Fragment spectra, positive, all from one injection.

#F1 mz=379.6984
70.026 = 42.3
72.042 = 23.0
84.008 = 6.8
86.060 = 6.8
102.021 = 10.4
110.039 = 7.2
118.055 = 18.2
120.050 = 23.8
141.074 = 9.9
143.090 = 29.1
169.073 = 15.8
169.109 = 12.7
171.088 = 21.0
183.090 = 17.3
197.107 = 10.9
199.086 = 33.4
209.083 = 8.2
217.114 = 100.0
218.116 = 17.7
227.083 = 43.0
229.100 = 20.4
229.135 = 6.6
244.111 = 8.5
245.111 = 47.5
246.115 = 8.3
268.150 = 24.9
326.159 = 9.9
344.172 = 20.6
Low-mass fragments fit 86.060 C4H8NO+, 84.008 C3H2NO2+. No confident formula. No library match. Elutes at 3.1 min.

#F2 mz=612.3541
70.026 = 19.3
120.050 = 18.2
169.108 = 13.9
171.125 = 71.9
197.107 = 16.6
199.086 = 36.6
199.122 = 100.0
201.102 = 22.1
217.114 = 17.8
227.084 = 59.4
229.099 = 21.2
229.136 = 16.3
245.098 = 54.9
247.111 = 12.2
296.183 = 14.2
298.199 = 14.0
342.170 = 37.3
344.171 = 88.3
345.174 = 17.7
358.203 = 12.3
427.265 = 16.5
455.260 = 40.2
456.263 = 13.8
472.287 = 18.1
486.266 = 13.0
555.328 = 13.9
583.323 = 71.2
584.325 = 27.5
Low-mass fragments fit 169.108 C7H13N4O+. No confident formula. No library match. Elutes at 3.5 min.

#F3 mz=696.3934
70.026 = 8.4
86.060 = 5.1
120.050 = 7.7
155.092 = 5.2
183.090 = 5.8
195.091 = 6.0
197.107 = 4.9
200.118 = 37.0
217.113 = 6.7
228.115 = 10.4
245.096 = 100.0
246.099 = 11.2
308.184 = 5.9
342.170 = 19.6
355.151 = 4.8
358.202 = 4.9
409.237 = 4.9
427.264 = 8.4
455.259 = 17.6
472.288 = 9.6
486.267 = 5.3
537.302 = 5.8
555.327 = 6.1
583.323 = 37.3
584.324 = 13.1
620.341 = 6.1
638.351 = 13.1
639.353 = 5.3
Low-mass fragments fit 155.092 C6H11N4O+, 86.060 C4H8NO+. No confident formula. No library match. Elutes at 3.6 min.

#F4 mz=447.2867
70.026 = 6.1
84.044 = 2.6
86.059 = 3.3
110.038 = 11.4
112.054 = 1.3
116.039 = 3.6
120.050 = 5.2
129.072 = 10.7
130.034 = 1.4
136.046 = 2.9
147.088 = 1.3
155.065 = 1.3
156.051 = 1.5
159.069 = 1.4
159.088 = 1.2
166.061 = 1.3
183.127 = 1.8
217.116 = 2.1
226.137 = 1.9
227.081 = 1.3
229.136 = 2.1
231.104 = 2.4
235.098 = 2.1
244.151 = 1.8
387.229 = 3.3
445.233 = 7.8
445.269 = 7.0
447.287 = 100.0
Low-mass fragments fit 86.059 C4H8NO+, 84.044 C4H6NO+. No confident formula. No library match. Elutes at 3.8 min.

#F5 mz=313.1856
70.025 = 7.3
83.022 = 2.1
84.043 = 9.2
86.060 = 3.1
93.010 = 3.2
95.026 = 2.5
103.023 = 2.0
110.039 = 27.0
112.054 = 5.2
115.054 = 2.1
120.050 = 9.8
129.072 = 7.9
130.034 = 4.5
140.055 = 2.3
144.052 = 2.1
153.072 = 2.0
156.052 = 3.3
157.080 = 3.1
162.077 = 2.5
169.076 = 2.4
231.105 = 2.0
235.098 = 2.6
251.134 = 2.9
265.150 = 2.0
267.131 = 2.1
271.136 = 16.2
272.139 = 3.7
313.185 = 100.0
Low-mass fragments fit 86.060 C4H8NO+. No confident formula. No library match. Elutes at 3.9 min.

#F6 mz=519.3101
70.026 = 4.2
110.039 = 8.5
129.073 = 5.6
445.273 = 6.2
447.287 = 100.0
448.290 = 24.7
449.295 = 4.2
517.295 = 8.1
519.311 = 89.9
Ion C31H44NaO5+, likely [M+Na]+ of C31H44O5; structure open. A better scan would help confirm this. Estimated probability 0.74. Elutes at 4.0 min.

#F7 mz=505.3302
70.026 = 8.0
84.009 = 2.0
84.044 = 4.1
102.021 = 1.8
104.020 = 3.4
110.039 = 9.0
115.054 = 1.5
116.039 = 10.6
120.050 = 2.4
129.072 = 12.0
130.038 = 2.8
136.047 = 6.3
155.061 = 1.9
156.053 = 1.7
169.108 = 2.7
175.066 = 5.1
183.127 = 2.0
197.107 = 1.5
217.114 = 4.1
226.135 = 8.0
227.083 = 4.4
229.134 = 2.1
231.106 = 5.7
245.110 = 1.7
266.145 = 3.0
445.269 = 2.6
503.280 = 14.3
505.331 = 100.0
Best ion formula, uncertain: C31H46NaO4+. Another ion of the same compound would help confirm this. Elutes at 4.0 min.

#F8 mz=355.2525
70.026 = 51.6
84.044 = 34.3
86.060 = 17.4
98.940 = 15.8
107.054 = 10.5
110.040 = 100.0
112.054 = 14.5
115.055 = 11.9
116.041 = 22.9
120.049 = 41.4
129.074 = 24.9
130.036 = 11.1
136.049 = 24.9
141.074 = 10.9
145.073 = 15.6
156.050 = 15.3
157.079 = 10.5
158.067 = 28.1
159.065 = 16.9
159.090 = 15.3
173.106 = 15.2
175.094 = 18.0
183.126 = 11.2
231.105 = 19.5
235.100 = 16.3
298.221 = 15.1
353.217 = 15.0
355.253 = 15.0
Low-mass fragments fit 115.055 C9H7+, 86.060 C4H8NO+, 84.044 C4H6NO+. No confident formula. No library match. Elutes at 4.1 min.

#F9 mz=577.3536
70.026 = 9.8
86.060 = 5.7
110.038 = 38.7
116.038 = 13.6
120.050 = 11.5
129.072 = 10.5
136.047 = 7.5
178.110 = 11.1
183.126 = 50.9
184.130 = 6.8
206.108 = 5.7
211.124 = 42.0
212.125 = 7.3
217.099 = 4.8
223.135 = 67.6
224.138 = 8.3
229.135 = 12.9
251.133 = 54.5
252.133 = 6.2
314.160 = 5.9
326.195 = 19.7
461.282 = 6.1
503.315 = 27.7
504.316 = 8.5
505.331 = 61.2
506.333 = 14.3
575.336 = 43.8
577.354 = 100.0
Low-mass fragments fit 86.060 C4H8NO+. No confident formula. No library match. Elutes at 4.3 min.

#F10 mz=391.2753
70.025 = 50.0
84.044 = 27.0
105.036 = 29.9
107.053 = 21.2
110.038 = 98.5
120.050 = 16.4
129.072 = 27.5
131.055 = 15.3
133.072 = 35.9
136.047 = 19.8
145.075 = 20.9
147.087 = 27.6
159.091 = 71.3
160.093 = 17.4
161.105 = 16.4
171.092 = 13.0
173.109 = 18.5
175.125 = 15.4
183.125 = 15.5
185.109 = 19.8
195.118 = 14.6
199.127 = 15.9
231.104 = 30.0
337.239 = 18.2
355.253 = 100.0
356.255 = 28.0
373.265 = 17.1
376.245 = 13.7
Losses from the precursor: 2 H2O to 355.253. Low-mass fragments fit 84.044 C4H6NO+. No confident formula. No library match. Elutes at 4.4 min.

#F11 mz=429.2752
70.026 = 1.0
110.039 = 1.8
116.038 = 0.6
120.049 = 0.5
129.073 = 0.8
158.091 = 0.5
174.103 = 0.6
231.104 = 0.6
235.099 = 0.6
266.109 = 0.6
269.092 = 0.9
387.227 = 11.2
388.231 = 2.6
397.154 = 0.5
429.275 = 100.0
Best ion formula, uncertain: C25H37N2O4+. Estimated probability 0.60. Elutes at 4.4 min.
Annotated peaks: m/z 387.227 C22H31N2O4+ loss of C3H6; m/z 429.275 C25H37N2O4+ precursor

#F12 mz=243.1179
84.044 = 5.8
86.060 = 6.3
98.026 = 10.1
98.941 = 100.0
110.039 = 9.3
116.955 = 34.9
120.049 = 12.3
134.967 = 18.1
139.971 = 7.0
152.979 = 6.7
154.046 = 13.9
Low-mass fragments fit 84.044 C4H6NO+. No confident formula. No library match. Elutes at 4.9 min.

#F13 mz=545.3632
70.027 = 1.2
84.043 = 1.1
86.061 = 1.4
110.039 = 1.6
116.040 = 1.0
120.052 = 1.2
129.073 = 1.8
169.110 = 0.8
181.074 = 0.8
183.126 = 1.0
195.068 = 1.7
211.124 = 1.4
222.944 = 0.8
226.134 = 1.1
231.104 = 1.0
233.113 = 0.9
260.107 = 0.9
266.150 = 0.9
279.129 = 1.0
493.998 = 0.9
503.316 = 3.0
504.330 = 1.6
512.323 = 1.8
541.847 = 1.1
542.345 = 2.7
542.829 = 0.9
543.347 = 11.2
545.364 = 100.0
Losses from the precursor: C3H6 to 503.316. No confident formula. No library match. Elutes at 5.0 min.

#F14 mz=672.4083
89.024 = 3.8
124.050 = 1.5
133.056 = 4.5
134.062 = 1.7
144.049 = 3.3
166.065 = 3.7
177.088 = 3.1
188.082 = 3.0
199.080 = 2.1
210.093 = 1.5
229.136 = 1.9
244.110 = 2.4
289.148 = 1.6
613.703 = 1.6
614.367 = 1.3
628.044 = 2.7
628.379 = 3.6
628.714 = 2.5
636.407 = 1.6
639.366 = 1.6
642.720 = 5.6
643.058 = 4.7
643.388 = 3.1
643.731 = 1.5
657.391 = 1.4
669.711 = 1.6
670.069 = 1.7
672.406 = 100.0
Low-mass fragments fit 124.050 C5H6N3O+, 89.024 C3H5O3+. No confident formula. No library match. Elutes at 5.2 min.

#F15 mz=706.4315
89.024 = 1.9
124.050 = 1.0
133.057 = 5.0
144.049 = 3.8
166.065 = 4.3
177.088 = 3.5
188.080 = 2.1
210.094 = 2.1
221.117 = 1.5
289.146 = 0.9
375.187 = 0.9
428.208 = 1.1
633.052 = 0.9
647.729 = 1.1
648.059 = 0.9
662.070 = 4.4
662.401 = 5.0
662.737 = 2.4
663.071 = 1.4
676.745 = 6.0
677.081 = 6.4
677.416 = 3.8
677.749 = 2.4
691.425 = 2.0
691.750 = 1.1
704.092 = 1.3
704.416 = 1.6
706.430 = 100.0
Low-mass fragments fit 124.050 C5H6N3O+, 89.024 C3H5O3+. No confident formula. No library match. Elutes at 5.4 min.

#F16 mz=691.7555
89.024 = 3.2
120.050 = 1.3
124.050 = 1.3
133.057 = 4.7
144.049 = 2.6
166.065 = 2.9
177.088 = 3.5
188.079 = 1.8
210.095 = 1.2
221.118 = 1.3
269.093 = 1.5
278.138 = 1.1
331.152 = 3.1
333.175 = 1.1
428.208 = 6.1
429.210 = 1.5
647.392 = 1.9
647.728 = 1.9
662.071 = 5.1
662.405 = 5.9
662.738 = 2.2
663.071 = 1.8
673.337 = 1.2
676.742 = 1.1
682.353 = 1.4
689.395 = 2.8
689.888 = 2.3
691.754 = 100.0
Low-mass fragments fit 124.050 C5H6N3O+, 89.024 C3H5O3+. No confident formula. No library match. Elutes at 5.4 min.

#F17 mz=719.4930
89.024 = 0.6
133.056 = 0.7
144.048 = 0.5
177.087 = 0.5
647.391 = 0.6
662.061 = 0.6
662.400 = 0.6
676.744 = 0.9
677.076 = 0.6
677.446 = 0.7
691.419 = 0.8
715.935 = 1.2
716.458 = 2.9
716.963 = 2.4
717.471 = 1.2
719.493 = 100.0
Losses from the precursor: C3H6 to 677.446. Low-mass fragments fit 89.024 C3H5O3+. No confident formula. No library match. Elutes at 5.4 min.

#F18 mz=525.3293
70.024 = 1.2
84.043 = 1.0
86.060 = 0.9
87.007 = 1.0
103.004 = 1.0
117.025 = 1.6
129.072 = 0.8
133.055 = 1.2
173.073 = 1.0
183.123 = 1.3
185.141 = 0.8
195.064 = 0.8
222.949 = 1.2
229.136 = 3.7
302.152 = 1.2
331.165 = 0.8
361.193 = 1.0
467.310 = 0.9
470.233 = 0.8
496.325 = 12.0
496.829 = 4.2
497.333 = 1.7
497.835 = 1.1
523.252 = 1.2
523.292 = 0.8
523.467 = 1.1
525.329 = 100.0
Losses from the precursor: CO to 497.333. Low-mass fragments fit 87.007 C3H3O3+, 86.060 C4H8NO+. No confident formula. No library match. Elutes at 5.5 min.

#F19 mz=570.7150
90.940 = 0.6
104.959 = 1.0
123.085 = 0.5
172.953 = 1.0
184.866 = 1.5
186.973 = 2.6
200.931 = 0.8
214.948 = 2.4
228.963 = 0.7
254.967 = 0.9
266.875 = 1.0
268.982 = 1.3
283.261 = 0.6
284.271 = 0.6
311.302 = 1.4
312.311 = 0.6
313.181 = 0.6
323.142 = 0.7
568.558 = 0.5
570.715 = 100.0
Likely inorganic or metal-containing ion. Estimated probability 0.80. Elutes at 7.3 min.

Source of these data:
Sample origin: Paenibacillus
MS platform: impact HD
Study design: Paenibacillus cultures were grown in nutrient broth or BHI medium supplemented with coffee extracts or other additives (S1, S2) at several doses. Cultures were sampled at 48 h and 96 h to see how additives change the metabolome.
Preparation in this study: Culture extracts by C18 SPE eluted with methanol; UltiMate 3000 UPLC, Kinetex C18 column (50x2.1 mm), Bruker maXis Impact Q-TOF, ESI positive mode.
Medium: BHI
Material: bacterial culture extract
Time: 48 h
Title: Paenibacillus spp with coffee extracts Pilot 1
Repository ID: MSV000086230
